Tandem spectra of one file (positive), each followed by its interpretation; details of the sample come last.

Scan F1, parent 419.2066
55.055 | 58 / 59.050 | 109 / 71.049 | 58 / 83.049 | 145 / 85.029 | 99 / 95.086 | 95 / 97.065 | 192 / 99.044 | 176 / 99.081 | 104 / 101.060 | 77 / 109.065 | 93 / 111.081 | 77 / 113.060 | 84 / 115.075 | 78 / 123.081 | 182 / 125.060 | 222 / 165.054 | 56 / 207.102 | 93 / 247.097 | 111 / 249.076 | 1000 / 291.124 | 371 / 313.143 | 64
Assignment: Candidate ion formulas, none certain: C23H31O7+, score 0.81. Top candidate: [M+H]+ of C23H30O7. Assuming C23H31O7+: fragments: 313.143 C19H21O4+, 291.124 C16H19O5+, 249.076 C13H13O5+, 247.097 C14H15O4+, 207.102 C12H15O3+, 165.054 C9H9O3+, 125.060 C7H9O2+, 115.075 C6H11O2+, 113.060 C6H9O2+, 111.081 C7H11O+, 109.065 C7H9O+, 101.060 C5H9O2+, 99.081 C6H11O+, 99.044 C5H7O2+, 97.065 C6H9O+, 95.086 C7H11+, 85.029 C4H5O2+, 83.049 C5H7O+, 71.049 C4H7O+, 59.050 C3H7O+, 55.055 C4H7+. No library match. tR 260 s.

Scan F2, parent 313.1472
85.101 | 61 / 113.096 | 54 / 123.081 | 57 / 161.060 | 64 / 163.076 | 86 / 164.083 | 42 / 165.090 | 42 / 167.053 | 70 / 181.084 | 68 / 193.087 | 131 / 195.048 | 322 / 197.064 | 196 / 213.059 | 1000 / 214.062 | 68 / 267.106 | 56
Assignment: Candidate ion formulas, none certain: C16H25O4S+, score 0.67. Top candidate: [M+H]+ of C16H24O4S. Assuming C16H25O4S+: fragment formulas: 267.106 C14H19O3S+, 213.059 C10H13O3S+, 197.064 C10H13O2S+, 195.048 C10H11O2S+, 193.087 C11H13O3+, 167.053 C9H11OS+, 163.076 C10H11O2+, 161.060 C10H9O2+, 113.096 C7H13O+, 85.101 C6H13+. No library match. tR 260 s.

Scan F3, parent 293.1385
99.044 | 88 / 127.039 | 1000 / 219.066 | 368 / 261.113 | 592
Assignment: Ion formula probably C16H21O5+. (p = 0.55). tR 262 s.
Peak assignments: 261.113 C15H17O4+; 219.066 C12H11O4+; 127.039 C6H7O3+; 99.044 C5H7O2+

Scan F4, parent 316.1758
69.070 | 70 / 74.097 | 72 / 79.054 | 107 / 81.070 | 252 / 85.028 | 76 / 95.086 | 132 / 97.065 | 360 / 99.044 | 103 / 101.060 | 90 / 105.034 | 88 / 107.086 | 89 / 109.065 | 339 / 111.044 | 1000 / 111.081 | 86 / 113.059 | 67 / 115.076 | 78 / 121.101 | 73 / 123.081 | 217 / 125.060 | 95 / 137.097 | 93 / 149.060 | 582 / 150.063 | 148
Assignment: C15H26NO6+; most likely C15H22O6 as [M+NH4]+. No structure assigned. (p = 0.71). tR 262 s.
Peak assignments: 149.060 C9H9O2+; 137.097 C9H13O+; 125.060 C7H9O2+; 121.101 C9H13+; 115.076 C6H11O2+; 113.059 C6H9O2+; 111.081 C7H11O+; 111.044 C6H7O2+; 109.065 C7H9O+; 107.086 C8H11+; 105.034 C7H5O+; 101.060 C5H9O2+; 99.044 C5H7O2+; 97.065 C6H9O+; 95.086 C7H11+; 85.028 C4H5O2+; 81.070 C6H9+; 79.054 C6H7+; 69.070 C5H9+

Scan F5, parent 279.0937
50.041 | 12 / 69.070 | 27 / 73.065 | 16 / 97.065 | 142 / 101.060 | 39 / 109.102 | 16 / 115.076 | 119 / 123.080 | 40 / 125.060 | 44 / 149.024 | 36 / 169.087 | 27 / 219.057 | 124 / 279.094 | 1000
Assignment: Ion formula C18H16OP+; adduct and structure open. tR 263 s.

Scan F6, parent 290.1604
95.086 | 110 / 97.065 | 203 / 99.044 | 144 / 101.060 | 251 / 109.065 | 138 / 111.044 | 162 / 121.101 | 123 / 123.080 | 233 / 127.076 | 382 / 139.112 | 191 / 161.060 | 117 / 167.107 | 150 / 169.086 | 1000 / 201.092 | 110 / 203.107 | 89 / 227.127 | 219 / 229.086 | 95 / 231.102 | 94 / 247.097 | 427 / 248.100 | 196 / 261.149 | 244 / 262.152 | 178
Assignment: Ion formula probably C13H24NO6+. (p = 0.80). tR 264 s.
Peak assignments: 201.092 C13H13O2+; 169.086 C9H13O3+; 167.107 C10H15O2+; 161.060 C10H9O2+; 139.112 C9H15O+; 127.076 C7H11O2+; 121.101 C9H13+; 111.044 C6H7O2+; 109.065 C7H9O+; 101.060 C5H9O2+; 99.044 C5H7O2+; 97.065 C6H9O+; 95.086 C7H11+

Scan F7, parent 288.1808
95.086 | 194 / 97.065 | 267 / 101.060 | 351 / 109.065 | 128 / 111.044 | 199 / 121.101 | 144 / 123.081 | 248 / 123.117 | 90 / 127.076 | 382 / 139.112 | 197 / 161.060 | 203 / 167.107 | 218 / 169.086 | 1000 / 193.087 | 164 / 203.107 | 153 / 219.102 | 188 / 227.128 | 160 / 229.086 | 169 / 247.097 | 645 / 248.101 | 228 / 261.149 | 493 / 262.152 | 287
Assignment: Ion formula probably C14H26NO5+. (p = 0.72). tR 264 s.
Peak assignments: 227.128 C12H19O4+; 203.107 C13H15O2+; 193.087 C11H13O3+; 169.086 C9H13O3+; 167.107 C10H15O2+; 139.112 C9H15O+; 127.076 C7H11O2+; 123.117 C9H15+; 121.101 C9H13+; 111.044 C6H7O2+; 109.065 C7H9O+; 101.060 C5H9O2+; 97.065 C6H9O+; 95.086 C7H11+

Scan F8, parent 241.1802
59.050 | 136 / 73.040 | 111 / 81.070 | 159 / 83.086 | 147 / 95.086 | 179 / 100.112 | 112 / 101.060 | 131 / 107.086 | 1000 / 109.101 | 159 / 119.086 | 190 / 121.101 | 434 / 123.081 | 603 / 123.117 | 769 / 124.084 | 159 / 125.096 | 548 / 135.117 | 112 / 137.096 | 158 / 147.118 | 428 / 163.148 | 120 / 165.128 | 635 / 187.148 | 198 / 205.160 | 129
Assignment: C14H25O3+; most likely C14H24O3 as [M+H]+. No structure assigned. (p = 0.82). tR 266 s.
Peak assignments: 205.160 C14H21O+; 187.148 C14H19+; 165.128 C11H17O+; 163.148 C12H19+; 147.118 C11H15+; 137.096 C9H13O+; 135.117 C10H15+; 125.096 C8H13O+; 123.117 C9H15+; 121.101 C9H13+; 119.086 C9H11+; 109.101 C8H13+; 107.086 C8H11+; 101.060 C5H9O2+; 95.086 C7H11+; 83.086 C6H11+; 81.070 C6H9+; 59.050 C3H7O+

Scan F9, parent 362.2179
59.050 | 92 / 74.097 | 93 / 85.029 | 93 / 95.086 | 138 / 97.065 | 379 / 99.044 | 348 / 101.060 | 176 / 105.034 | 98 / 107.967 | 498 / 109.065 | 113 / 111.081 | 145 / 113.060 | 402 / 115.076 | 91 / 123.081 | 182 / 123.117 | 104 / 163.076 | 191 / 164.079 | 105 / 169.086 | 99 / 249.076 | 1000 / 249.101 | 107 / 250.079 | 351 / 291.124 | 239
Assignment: Ion formula C17H32NO7+; adduct and structure open. This scan alone may not settle the call. Much of the strong signal is not assigned to this ion. tR 267 s.

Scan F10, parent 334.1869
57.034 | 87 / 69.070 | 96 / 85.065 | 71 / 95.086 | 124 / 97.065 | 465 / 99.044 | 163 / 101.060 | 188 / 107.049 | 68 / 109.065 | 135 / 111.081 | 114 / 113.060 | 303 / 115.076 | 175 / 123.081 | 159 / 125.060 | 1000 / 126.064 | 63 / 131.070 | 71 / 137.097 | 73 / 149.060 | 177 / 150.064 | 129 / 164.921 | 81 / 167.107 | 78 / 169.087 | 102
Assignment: C15H28NO7+; most likely C15H24O7 as [M+NH4]+. No structure assigned. (p = 0.86). tR 267 s.
Peak assignments: 169.087 C9H13O3+; 167.107 C10H15O2+; 149.060 C9H9O2+; 137.097 C9H13O+; 131.070 C6H11O3+; 125.060 C7H9O2+; 115.076 C6H11O2+; 113.060 C6H9O2+; 111.081 C7H11O+; 109.065 C7H9O+; 107.049 C7H7O+; 101.060 C5H9O2+; 99.044 C5H7O2+; 97.065 C6H9O+; 95.086 C7H11+; 85.065 C5H9O+; 69.070 C5H9+; 57.034 C3H5O+

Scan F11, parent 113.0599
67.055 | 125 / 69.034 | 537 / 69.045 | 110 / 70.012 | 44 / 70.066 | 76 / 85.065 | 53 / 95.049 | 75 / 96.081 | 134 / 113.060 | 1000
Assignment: Mass differences fit H2O to 95.049, CH2O2 to 67.055. Small ions: 95.049 C6H7O+, 85.065 C5H9O+, 69.045 C3H5N2+, 69.034 C4H5O+, 67.055 C5H7+. Formula: undetermined. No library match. tR 267 s.

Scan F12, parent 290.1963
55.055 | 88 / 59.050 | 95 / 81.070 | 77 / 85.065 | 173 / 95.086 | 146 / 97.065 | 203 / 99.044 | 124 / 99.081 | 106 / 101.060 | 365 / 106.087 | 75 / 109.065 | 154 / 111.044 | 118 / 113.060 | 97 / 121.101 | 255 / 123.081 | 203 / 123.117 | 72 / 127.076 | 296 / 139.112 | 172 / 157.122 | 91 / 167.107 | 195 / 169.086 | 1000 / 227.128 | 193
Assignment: C14H28NO5+; most likely C14H24O5 as [M+NH4]+. No structure assigned. (p = 0.90). tR 269 s.
Peak assignments: 227.128 C12H19O4+; 157.122 C9H17O2+; 139.112 C9H15O+; 127.076 C7H11O2+; 123.117 C9H15+; 121.101 C9H13+; 113.060 C6H9O2+; 111.044 C6H7O2+; 109.065 C7H9O+; 101.060 C5H9O2+; 99.081 C6H11O+; 99.044 C5H7O2+; 97.065 C6H9O+; 95.086 C7H11+; 85.065 C5H9O+; 81.070 C6H9+; 59.050 C3H7O+; 55.055 C4H7+

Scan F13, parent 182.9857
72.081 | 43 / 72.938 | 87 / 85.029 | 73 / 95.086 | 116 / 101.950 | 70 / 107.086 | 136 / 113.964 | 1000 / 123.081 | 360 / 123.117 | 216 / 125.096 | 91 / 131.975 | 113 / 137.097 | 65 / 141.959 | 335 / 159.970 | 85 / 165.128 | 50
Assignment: Reads as iron adduct ion (FeC5H7N2O2+). (p = 0.75). tR 270 s.

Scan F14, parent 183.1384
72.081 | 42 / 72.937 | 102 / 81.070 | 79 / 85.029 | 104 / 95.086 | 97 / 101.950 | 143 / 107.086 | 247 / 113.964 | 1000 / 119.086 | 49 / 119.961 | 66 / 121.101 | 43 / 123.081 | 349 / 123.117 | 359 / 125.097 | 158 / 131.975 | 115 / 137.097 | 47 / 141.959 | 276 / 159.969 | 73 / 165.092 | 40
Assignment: C11H19O2+; most likely C11H18O2 as [M+H]+. No structure assigned. Much of the strong signal is not assigned to this ion. tR 271 s.

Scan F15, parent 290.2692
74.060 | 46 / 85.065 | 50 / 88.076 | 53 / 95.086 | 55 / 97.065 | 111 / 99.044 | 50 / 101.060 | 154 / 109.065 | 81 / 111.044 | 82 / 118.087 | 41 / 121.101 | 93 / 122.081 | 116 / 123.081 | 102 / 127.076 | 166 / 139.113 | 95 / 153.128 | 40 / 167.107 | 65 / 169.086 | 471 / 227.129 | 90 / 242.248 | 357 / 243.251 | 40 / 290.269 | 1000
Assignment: C16H36NO3+; most likely C16H35NO3 as [M+H]+. No structure assigned. (p = 0.84). tR 272 s.
Possible structures for C16H35NO3 [M+H]+ (probability): N,N-bis(2-hydroxyethyl)dodecan-1-amine oxide, CCCCCCCCCCCC[N+]([O-])(CCO)CCO (0.21); not listed (0.79)
Peak assignments: 290.269 precursor; 242.248 C15H32NO+; 153.128 C10H17O+; 139.113 C9H15O+; 127.076 C7H11O2+; 122.081 C4H12NO3+; 121.101 C9H13+; 118.087 C5H12NO2+; 109.065 C7H9O+; 101.060 C5H9O2+; 99.044 C5H7O2+; 97.065 C6H9O+; 95.086 C7H11+; 88.076 C4H10NO+; 85.065 C5H9O+; 74.060 C3H8NO+

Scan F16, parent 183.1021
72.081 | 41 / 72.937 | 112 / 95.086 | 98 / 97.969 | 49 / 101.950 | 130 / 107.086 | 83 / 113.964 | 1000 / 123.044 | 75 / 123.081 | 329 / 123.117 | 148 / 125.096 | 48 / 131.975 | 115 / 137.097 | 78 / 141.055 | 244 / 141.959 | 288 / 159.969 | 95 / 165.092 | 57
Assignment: C10H15O3+; most likely C10H14O3 as [M+H]+. No structure assigned. Much of the strong signal is not assigned to this ion. tR 272 s.

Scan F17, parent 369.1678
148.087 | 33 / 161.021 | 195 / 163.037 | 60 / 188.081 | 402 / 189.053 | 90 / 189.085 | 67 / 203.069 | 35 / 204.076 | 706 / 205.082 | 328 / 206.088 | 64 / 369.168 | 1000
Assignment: C20H26NaO5+; most likely C20H26O5 as [M+Na]+. No structure assigned. (p = 0.86). tR 273 s.
Peak assignments: 369.168 precursor; 204.076 C10H13NaO3+•; 203.069 C10H12NaO3+; 189.053 C9H10NaO3+; 188.081 C10H13NaO2+•; 163.037 C7H8NaO3+; 161.021 C7H6NaO3+

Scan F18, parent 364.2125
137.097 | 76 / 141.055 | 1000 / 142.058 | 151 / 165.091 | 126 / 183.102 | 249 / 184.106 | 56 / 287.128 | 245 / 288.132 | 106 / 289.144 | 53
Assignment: C20H30NO5+; most likely C20H26O5 as [M+NH4]+. No structure assigned. (p = 0.77). tR 273 s.
Peak assignments: 289.144 C17H21O4+; 287.128 C17H19O4+; 183.102 C10H15O3+; 165.091 C10H13O2+; 141.055 C7H9O3+; 137.097 C9H13O+

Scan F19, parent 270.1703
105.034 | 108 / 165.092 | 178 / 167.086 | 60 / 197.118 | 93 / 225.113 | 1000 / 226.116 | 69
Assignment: Ion formula probably C14H24NO4+. Another ion of the same compound would help confirm this. (p = 0.75). tR 273 s.
Peak assignments: 225.113 C12H17O4+; 197.118 C11H17O3+; 167.086 C13H11+; 165.092 C10H13O2+; 105.034 C7H5O+

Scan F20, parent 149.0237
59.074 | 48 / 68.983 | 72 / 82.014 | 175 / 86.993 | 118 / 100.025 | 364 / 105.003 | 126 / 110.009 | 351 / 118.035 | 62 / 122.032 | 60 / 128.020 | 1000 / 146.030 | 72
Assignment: Ion formula C8H5O3+; adduct and structure open. This scan alone may not settle the call. Much of the strong signal is not assigned to this ion. tR 275 s.

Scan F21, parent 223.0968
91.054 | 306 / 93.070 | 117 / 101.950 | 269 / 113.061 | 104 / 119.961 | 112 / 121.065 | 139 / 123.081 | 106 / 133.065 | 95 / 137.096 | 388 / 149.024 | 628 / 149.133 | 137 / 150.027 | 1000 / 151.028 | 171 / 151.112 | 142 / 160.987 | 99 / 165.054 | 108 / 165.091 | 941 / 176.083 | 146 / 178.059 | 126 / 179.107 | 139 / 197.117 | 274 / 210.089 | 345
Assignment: C12H15O4+; most likely C12H14O4 as [M+H]+. No structure assigned. (p = 0.78). tR 277 s.
Peak assignments: 210.089 C11H14O4+•; 179.107 C11H15O2+; 176.083 C11H12O2+•; 165.091 C10H13O2+; 165.054 C9H9O3+; 151.112 C10H15O+; 149.024 C8H5O3+; 137.096 C9H13O+; 133.065 C9H9O+; 121.065 C8H9O+; 113.061 C6H9O2+; 93.070 C7H9+; 91.054 C7H7+

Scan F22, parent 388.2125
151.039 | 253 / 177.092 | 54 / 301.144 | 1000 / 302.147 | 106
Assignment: Ion formula probably C22H30NO5+. (p = 0.80). tR 283 s.
Peak assignments: 301.144 C18H21O4+; 177.092 C11H13O2+; 151.039 C8H7O3+

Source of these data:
Source: Homo sapiens
Instrument: Q Exactive
Preparation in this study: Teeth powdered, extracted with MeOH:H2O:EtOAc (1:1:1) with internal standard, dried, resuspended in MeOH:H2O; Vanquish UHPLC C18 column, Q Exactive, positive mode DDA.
Treatment: peroxymonosulfate bleaching
Method: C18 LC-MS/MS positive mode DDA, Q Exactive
Material: tooth crown (enamel and dentin)
Data set: phase 3 300 human teeth samples
